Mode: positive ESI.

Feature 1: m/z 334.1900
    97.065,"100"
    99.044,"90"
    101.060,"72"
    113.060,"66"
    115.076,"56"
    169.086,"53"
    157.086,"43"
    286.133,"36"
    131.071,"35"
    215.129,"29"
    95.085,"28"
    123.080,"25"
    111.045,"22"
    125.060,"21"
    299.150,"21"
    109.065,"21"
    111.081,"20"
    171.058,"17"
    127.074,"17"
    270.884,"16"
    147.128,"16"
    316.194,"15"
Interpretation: Low-mass fragments fit 157.086 C8H13O3+, 131.071 C6H11O3+, 115.076 C6H11O2+, 113.060 C6H9O2+, 111.045 C6H7O2+, 101.060 C5H9O2+, 97.065 C6H9O+, 95.085 C7H11+. Retention 2.9 min.

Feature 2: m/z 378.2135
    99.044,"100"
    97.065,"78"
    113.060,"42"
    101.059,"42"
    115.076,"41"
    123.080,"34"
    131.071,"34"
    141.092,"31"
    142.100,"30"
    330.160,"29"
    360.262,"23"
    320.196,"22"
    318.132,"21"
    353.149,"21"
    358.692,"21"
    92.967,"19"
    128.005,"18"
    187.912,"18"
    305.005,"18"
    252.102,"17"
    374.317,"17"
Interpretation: Low-mass fragments fit 131.071 C6H11O3+, 115.076 C6H11O2+, 113.060 C6H9O2+, 97.065 C6H9O+. Formula candidates: C17H32NO8+, score 0.23. Retention 2.9 min.

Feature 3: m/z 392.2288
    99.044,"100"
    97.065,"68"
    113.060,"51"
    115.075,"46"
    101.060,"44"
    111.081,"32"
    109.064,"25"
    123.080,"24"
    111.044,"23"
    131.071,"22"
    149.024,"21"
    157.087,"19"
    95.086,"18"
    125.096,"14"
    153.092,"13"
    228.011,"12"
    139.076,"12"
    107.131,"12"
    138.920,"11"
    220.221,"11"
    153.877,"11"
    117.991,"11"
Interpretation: Fragment formulas: 115.075 C6H11O2+, 113.060 C6H9O2+, 111.081 C7H11O+, 101.060 C5H9O2+, 99.044 C5H7O2+, 97.065 C6H9O+. Tentative composition C18H34NO8+. Retention 2.9 min.

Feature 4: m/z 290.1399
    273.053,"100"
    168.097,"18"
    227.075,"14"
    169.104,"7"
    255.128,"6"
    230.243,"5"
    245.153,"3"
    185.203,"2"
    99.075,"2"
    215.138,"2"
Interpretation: Composition C16H20NO4+; not identified further. This scan alone may not settle the call. Some main peaks are unassigned, so the spectrum may be mixed. Retention 2.9 min.

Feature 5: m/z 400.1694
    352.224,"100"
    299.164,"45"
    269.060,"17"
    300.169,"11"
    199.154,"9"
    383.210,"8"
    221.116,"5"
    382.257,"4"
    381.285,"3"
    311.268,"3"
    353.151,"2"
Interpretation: Tentative composition C21H26N3O3S+. This scan alone may not settle the call. Retention 3.0 min.

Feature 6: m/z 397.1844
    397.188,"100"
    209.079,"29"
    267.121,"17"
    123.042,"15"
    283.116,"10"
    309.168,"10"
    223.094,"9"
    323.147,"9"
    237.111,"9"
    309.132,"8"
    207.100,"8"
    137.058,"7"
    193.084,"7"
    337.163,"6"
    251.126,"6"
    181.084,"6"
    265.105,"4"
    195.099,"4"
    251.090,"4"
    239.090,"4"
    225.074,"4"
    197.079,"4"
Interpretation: Neutral losses: C2H4O2 to 337.163, C6H10O4 to 251.126. Formula candidates: C18H30NaO8+, score 0.16. Retention 2.8 min.

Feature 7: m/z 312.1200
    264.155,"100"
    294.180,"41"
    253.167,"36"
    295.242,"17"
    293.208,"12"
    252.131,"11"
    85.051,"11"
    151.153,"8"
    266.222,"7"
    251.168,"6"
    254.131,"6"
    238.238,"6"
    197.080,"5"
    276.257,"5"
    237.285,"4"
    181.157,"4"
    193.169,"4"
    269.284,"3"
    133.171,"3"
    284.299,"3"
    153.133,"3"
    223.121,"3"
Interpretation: Tentative composition C16H19NNaO4+. This ion alone may not settle the call. Some main peaks are unassigned, so the spectrum may be mixed. Retention 2.9 min.

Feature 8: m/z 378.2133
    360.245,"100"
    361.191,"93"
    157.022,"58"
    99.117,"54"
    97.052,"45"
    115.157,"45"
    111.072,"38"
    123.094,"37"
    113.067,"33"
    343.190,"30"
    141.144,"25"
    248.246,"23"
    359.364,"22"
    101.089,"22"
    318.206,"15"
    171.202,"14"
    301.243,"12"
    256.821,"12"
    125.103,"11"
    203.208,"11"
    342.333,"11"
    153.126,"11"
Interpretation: Tentative composition C17H32NO8+. This scan alone may not settle the call. Some main peaks are unassigned, so the spectrum may be mixed. Retention 3.0 min.

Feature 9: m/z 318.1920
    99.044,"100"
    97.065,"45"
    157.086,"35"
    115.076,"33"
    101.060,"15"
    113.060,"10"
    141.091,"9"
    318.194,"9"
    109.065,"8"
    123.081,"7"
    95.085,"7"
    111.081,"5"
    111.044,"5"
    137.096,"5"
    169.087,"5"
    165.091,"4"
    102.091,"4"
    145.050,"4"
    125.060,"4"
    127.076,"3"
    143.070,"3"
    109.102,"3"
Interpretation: Peaks explained: 157.086 C8H13O3+, 99.044 C5H7O2+, 97.065 C6H9O+. C15H28NO6+; most likely C15H24O6 as [M+NH4]+. No structure assigned. Retention 3.0 min.
Ranked candidates for C15H24O6 [M+NH4]+: CC=COC1C(C2COC(C)(C)O2)OC2OC(C)(C)OC21 11% | not listed 89%

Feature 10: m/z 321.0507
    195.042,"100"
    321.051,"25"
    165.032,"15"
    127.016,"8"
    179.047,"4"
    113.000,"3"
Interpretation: Formula candidates: C8H19O9P2+, score 0.70; C14H15ClNaO5+, score 0.08. If right, neutral C8H18O9P2, [M+H]+. Under C8H19O9P2+: main product ions: 195.042 C6H12O5P+, 165.032 C5H10O4P+, 127.016 C2H8O4P+. Retention 2.5 min.

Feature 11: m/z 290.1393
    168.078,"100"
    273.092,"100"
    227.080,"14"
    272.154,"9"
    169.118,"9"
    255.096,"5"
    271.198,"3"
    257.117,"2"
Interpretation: Tentative composition C16H20NO4+. This scan alone may not settle the call. Retention 2.7 min.

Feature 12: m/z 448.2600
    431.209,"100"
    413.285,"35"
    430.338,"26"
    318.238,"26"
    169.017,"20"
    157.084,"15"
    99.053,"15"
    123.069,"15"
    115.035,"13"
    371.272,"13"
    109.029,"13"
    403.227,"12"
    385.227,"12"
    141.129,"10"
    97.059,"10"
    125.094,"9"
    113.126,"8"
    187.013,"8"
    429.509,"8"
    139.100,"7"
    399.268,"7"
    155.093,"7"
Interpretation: Low-mass fragments fit 155.093 C6H11N4O+, 109.029 C6H5O2+. Retention 3.0 min.

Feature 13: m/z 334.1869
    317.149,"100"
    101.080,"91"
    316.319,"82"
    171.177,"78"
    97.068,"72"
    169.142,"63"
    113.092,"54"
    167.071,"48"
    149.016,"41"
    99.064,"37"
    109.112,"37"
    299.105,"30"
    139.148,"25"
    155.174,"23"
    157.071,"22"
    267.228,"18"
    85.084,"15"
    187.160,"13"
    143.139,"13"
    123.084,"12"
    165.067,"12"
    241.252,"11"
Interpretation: Composition C15H28NO7+; not identified further. This scan alone may not settle the call. Some main peaks are unassigned, so the spectrum may be mixed. Retention 3.0 min.

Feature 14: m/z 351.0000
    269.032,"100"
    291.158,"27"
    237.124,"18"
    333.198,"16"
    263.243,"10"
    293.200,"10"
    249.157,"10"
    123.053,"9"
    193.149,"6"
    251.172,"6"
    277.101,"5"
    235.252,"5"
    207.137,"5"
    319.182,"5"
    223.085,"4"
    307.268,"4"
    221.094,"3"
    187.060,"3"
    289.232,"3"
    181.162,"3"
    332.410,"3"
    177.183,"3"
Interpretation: Likely salt cluster ion: C8H12O8Na5+. This scan alone may not settle the call. Retention 2.7 min.

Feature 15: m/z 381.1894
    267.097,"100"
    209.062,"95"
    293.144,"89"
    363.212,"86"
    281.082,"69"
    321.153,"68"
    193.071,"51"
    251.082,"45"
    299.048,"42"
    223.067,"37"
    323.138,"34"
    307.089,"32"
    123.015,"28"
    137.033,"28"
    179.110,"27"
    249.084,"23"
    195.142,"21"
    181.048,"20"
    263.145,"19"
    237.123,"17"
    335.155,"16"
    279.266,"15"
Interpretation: Tentative composition C18H30NaO7+. This scan alone may not settle the call. Some main peaks are unassigned, so the spectrum may be mixed. Retention 2.8 min.

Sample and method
Instrument: LTQ Velos ETD
Run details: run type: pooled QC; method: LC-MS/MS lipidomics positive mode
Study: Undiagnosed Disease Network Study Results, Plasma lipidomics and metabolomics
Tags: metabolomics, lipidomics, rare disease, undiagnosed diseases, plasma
